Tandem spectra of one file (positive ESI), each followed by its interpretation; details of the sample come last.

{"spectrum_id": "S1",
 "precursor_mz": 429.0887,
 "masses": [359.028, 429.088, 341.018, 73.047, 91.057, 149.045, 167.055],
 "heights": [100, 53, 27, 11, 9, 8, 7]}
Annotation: Likely siloxane background ion. (p = 0.95). Eluted at 6.7 min. CE 23.

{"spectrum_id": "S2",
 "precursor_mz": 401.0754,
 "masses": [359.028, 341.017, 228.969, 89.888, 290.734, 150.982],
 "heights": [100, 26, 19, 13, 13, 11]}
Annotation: Likely siloxane background ion. A better scan would help confirm this. (p = 0.93). Eluted at 6.7 min. CE 23.

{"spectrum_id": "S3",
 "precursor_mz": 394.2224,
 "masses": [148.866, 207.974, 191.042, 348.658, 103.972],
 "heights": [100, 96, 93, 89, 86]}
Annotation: Best ion formula, uncertain: C21H32NO6+. A better scan would help confirm this. Eluted at 6.6 min. CE 23.

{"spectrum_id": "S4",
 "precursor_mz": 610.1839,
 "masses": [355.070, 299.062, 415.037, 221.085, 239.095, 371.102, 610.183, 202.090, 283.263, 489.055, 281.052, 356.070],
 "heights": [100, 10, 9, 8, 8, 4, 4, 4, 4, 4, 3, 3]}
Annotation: Likely siloxane background ion. (p = 0.95). Eluted at 6.6 min. CE 23.

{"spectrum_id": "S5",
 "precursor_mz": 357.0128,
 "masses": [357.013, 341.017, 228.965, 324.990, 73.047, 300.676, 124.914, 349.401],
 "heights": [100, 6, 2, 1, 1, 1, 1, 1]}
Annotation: Likely siloxane background ion. A better scan would help confirm this. (p = 0.93). Eluted at 6.7 min. CE 23.

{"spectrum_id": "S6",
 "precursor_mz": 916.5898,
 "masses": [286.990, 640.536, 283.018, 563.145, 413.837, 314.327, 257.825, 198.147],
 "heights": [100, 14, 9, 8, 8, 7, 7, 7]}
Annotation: Likely the lipid PI 39:5 (C48H83O13P, [M+NH4]+). This ion alone may not settle the call. (p = 0.73). Eluted at 6.6 min. CE 23.

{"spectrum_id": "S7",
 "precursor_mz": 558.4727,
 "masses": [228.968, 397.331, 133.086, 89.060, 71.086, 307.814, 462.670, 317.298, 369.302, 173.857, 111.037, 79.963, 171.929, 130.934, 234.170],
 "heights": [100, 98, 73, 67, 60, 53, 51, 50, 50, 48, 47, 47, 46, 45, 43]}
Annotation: Composition C32H64NO6+; not identified further. A better scan would help confirm this. Some main peaks are unassigned, so the spectrum may be mixed. Eluted at 6.7 min. CE 23.

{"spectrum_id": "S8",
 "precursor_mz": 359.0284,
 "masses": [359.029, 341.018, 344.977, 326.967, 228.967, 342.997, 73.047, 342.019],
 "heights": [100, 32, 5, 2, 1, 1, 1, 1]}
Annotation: Likely siloxane background ion. (p = 0.95). Eluted at 6.7 min. CE 23.

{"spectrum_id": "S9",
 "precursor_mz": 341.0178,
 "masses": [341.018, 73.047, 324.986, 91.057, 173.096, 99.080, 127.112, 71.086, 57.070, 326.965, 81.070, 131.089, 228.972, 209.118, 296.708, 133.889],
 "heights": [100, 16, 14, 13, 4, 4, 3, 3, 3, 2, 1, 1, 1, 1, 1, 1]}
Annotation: Not annotated. Eluted at 6.7 min. CE 23.

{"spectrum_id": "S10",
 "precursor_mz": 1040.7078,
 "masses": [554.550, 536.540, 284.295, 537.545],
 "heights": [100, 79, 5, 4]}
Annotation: Composition C53H102NO18+; not identified further. Some main peaks are unassigned, so the spectrum may be mixed. Eluted at 6.7 min. CE 23.

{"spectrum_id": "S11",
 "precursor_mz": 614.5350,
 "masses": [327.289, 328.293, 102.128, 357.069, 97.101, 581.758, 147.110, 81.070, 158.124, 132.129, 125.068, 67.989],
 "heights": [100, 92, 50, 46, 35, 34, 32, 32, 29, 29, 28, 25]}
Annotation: Composition C36H72NO6+; not identified further. A better scan would help confirm this. Eluted at 6.7 min. CE 23.

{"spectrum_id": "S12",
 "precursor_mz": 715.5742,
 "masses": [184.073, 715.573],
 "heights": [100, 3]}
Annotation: Likely the lipid SM 35:2;O2 (C40H79N2O6P, [M+H]+). (p = 0.89). Eluted at 6.7 min. CE 23.
Assigned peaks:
- 715.573 = C40H80N2O6P+ precursor
- 184.073 = C5H15NO4P+

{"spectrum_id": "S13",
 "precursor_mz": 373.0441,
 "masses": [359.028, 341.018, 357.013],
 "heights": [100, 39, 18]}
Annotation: Likely siloxane background ion. (p = 0.95). Eluted at 6.7 min. CE 23.

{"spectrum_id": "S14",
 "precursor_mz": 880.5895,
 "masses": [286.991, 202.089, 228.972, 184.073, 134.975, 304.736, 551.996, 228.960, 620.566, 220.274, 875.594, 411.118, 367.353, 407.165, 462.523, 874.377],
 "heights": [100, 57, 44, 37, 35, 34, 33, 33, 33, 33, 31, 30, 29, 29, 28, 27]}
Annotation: Best ion formula, uncertain: C45H87NO13P+. A better scan would help confirm this. Eluted at 6.7 min. CE 23.

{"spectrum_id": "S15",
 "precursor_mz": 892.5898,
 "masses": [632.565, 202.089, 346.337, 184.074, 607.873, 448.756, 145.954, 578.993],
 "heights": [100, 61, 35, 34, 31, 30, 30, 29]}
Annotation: Best ion formula, uncertain: C46H87NO13P+. This ion alone may not settle the call. Eluted at 6.7 min. CE 23.

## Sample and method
Sample origin: Homo sapiens
Mass spectrometer: Thermo Orbitrap Exploris 240
Preparation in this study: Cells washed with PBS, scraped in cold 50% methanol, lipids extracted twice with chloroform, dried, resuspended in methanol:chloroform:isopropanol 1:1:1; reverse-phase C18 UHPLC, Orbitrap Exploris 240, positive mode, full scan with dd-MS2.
Material: cultured fibroblast cells
Treatment: HCMV infection (TB40/E-GFP)
Time: 48 hours post infection
Strain: HFF-hTERT fibroblasts
Dataset: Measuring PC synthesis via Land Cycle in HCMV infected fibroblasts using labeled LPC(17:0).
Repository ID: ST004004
